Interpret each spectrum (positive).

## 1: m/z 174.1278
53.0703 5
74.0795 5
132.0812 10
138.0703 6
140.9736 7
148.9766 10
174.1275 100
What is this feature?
C12H16N+; most likely C12H15N as [M+H]+. No structure assigned. RT 6.1 min.

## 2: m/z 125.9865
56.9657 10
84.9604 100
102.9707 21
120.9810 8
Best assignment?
Likely calcium adduct ion: CaC3H4NO2+. RT 4.9 min.

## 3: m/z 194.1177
58.0660 14 C3H8N+
107.0497 4 C7H7O+ loss of C4H9NO
135.0441 46 C8H7O2+ loss of C3H9N
194.1175 100 precursor
What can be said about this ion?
[M]+ of C11H16NO2; best candidate, uncertain: (4-carboxyphenyl)methyl-trimethylazanium, C[N+](C)(C)Cc1ccc(C(=O)O)cc1. RT 5.9 min.
Candidates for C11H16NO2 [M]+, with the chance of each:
(4-carboxyphenyl)methyl-trimethylazanium, C[N+](C)(C)Cc1ccc(C(=O)O)cc1, p=0.58
(3-carboxyphenyl)methyl-trimethylazanium, C[N+](C)(C)Cc1cccc(C(=O)O)c1, p=0.06
none of these, p=0.36

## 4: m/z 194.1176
58.0660 17 C3H8N+
107.0494 4 C7H7O+ loss of C4H9NO
135.0441 53 C8H7O2+ loss of C3H9N
194.1175 100 precursor
Identity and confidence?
[M]+ of C11H16NO2; best candidate, uncertain: (4-carboxyphenyl)methyl-trimethylazanium, C[N+](C)(C)Cc1ccc(C(=O)O)cc1. RT 4.5 min.
Candidates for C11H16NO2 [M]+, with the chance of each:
(4-carboxyphenyl)methyl-trimethylazanium, C[N+](C)(C)Cc1ccc(C(=O)O)cc1, p=0.58
(3-carboxyphenyl)methyl-trimethylazanium, C[N+](C)(C)Cc1cccc(C(=O)O)c1, p=0.06
none of these, p=0.36

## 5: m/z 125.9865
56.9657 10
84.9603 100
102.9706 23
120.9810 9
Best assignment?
Likely calcium adduct ion: CaC3H4NO2+. RT 5.7 min.

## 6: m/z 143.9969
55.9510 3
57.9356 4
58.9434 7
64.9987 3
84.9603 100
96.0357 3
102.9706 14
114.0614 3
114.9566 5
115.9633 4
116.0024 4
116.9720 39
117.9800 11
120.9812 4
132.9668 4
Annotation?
Reads as inorganic or metal-containing ion. RT 5.3 min.

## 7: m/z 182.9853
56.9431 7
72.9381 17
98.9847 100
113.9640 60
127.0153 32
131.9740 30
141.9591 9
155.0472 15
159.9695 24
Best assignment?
Reads as inorganic or metal-containing ion. RT 5.8 min.

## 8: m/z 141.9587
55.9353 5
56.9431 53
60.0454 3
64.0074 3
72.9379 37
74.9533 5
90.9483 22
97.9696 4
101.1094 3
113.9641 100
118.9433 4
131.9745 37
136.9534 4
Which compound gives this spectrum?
Reads as inorganic or metal-containing ion. RT 4.1 min.

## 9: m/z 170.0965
59.5219 4
73.6058 4
92.0500 11 C6H6N+ loss of C6H6
93.0580 11 C6H7N+•
170.0964 100 precursor
Annotation?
Ion formula C12H12N+; adduct and structure open. RT 3.9 min.

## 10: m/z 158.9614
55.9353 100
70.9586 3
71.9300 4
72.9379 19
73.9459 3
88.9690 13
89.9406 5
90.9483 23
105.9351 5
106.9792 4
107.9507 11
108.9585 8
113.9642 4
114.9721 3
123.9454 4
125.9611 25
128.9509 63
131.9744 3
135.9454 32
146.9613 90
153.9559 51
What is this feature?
Reads as inorganic or metal-containing ion. RT 4.9 min.

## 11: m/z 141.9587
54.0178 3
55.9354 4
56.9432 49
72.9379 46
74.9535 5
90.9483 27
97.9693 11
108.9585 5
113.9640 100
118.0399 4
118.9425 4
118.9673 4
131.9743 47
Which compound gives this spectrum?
Reads as inorganic or metal-containing ion. RT 4.6 min.

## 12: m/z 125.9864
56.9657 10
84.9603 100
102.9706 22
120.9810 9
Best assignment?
Likely calcium adduct ion: CaC3H4NO2+. RT 4.1 min.

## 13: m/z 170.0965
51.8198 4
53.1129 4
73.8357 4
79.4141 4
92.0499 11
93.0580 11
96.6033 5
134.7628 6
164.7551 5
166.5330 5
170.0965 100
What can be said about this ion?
Ion formula C12H12N+; adduct and structure open. RT 5.2 min.

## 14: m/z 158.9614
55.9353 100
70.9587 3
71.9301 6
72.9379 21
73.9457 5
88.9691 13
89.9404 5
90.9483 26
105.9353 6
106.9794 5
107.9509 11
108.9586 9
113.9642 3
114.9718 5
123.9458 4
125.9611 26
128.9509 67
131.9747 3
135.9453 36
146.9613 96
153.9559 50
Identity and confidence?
Reads as inorganic or metal-containing ion. RT 3.9 min.

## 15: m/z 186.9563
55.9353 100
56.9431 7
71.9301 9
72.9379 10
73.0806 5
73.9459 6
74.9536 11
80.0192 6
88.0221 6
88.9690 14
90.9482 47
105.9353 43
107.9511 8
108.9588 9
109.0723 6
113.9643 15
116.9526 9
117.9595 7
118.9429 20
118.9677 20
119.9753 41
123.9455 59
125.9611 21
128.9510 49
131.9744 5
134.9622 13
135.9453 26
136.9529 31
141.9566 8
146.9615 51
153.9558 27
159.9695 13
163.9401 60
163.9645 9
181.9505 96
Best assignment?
Reads as inorganic or metal-containing ion. RT 5.1 min.

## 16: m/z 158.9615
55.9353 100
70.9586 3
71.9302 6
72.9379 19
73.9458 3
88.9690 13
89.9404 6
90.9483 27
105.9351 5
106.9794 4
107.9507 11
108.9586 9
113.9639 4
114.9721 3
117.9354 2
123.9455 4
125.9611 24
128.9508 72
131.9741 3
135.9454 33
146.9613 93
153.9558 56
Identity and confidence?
Reads as inorganic or metal-containing ion. RT 5.8 min.

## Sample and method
Sample origin: Pueraria montana var. lobata
Acquired on: orbitrap Q-Exactive focus
Study design: An aqueous decoction extract of Pueraria lobata root, rich in isoflavones, was applied to ex vivo porcine jejunum in Ussing chambers to study absorption and intestinal biotransformation. The initial stock solution was compared with the donor compartment after 100 min of membrane exposure by LC-MS.
Sample: time: 100 min; treatment: exposed to porcine jejunum; material: donor compartment buffer with extract after jejunum exposure
Data set: 2107 absorption Pueraria montana lobata
Tags: Isoflavones, Pueraria montana var. lobata, intestinal permeability, intestinal biotransformation, Ussing chamber, untargeted mass spectrometry
